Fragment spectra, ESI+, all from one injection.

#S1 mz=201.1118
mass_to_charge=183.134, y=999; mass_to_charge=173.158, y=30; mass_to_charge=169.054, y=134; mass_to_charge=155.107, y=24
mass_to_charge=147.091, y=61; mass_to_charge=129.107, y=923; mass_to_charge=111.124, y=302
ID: Tentative composition C10H17O4+. A better scan would help confirm this. Some main peaks are unassigned, so the spectrum may be mixed. tR 1.4 min.

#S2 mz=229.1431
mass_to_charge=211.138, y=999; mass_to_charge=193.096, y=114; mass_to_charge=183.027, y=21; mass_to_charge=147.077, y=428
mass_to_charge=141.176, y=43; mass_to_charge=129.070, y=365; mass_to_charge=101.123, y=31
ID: Tentative composition C12H21O4+. A better scan would help confirm this. Some main peaks are unassigned, so the spectrum may be mixed. tR 1.4 min.

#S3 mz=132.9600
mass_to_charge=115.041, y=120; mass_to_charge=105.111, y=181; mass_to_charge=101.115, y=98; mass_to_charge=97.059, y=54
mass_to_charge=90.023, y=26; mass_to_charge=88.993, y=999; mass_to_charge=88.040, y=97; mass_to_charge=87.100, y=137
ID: Likely inorganic or metal-containing ion. A better scan would help confirm this. tR 1.4 min.

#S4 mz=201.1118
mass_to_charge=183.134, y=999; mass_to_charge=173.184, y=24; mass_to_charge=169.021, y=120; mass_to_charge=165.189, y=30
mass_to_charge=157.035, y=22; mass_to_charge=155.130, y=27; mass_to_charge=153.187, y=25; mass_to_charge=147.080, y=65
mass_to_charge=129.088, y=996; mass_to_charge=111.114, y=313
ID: Tentative composition C10H17O4+. A better scan would help confirm this. Some main peaks are unassigned, so the spectrum may be mixed. tR 1.4 min.

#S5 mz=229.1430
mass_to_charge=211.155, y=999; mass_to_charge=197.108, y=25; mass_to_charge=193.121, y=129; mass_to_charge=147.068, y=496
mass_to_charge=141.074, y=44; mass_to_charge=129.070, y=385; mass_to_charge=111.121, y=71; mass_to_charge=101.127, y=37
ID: Tentative composition C12H21O4+. A better scan would help confirm this. Some main peaks are unassigned, so the spectrum may be mixed. tR 1.4 min.

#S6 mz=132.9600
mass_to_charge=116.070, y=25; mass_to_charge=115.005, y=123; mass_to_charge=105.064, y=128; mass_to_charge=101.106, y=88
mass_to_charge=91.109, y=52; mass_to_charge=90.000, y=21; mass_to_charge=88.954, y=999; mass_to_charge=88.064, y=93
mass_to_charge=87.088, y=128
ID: Likely inorganic or metal-containing ion. A better scan would help confirm this. tR 1.4 min.

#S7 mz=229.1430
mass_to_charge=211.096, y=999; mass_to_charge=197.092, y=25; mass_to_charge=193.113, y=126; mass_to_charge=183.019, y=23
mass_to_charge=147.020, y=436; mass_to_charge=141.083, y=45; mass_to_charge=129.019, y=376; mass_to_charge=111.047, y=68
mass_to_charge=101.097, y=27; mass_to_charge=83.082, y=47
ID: Tentative composition C12H21O4+. A better scan would help confirm this. Some main peaks are unassigned, so the spectrum may be mixed. tR 1.4 min.

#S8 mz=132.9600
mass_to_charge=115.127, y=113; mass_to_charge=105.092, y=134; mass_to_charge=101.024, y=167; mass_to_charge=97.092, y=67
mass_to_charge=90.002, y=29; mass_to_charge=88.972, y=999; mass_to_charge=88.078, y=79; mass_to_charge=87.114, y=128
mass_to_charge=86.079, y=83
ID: Likely inorganic or metal-containing ion. A better scan would help confirm this. tR 1.4 min.

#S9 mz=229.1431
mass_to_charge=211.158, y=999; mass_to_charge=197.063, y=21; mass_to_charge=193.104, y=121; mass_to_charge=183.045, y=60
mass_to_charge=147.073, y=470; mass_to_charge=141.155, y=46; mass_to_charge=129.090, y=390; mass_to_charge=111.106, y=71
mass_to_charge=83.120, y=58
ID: Tentative composition C12H21O4+. A better scan would help confirm this. Some main peaks are unassigned, so the spectrum may be mixed. tR 1.4 min.

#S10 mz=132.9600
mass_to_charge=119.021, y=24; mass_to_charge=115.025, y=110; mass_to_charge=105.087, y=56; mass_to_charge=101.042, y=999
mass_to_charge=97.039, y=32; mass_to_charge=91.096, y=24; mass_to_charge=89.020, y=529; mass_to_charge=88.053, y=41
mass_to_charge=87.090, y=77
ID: Likely inorganic or metal-containing ion. A better scan would help confirm this. tR 1.4 min.

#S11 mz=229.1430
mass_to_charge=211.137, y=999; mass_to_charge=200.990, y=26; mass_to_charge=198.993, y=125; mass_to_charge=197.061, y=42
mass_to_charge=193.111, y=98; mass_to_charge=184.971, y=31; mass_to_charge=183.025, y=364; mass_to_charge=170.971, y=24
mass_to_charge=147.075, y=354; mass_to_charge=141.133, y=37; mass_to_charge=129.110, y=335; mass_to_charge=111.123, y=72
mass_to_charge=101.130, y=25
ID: Ion formula C12H21O4+; adduct and structure open. A better scan would help confirm this. Some main peaks are unassigned, so the spectrum may be mixed. tR 1.4 min.

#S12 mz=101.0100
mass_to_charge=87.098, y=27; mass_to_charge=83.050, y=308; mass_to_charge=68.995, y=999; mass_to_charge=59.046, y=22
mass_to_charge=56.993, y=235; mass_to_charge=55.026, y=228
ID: Likely inorganic or metal-containing ion. A better scan would help confirm this. tR 1.5 min.

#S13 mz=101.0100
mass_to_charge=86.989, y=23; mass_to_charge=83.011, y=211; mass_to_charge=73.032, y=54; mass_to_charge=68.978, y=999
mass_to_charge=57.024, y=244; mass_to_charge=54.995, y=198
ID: Likely inorganic or metal-containing ion. A better scan would help confirm this. tR 1.5 min.

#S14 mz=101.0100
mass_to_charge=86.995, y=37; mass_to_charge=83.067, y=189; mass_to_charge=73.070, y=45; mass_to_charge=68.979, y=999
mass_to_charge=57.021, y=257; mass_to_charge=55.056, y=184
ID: Likely inorganic or metal-containing ion. A better scan would help confirm this. tR 1.5 min.

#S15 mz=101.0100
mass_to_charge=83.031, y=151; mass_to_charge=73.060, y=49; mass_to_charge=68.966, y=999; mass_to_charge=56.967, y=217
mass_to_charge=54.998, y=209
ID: Likely inorganic or metal-containing ion. A better scan would help confirm this. tR 1.5 min.

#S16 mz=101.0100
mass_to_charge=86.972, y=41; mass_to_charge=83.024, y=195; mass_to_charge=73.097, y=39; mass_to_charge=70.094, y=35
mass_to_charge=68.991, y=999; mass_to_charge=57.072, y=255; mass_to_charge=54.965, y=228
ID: Likely inorganic or metal-containing ion. A better scan would help confirm this. tR 1.5 min.

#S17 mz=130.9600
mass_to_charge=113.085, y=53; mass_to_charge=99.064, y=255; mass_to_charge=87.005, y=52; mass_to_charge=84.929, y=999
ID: Likely inorganic or metal-containing ion. A better scan would help confirm this. tR 1.6 min.

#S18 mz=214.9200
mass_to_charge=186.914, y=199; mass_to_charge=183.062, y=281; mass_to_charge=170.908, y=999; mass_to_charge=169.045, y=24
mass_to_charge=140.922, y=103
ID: Likely inorganic or metal-containing ion. A better scan would help confirm this. tR 1.6 min.

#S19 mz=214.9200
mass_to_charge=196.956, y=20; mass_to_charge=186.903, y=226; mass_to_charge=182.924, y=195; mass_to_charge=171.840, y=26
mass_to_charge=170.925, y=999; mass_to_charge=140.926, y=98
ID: Likely inorganic or metal-containing ion. A better scan would help confirm this. tR 1.6 min.

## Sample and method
Organism or sample type: Homo sapiens
Acquired on: LTQ Orbitrap Velos (Thermo Scientific)
Material: maternal plasma
Study: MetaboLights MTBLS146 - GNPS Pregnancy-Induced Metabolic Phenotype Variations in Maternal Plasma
Tags: Homo sapiens
